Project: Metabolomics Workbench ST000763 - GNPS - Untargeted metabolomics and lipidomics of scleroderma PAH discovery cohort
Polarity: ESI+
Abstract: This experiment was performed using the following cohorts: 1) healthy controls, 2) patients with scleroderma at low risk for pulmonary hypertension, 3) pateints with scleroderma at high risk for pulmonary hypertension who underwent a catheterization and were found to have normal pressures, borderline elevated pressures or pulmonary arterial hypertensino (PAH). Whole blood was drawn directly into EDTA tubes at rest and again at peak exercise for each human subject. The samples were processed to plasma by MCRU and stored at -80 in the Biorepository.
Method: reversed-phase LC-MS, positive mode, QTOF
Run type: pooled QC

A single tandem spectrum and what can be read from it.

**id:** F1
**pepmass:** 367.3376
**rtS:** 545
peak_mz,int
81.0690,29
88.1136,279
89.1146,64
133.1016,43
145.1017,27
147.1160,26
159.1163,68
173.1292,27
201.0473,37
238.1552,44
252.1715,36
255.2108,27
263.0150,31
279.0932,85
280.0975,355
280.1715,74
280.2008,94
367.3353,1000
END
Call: Fragments with one fitting formula: 159.1163 C12H15+, 145.1017 C11H13+, 133.1016 C10H13+. No confident formula. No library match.
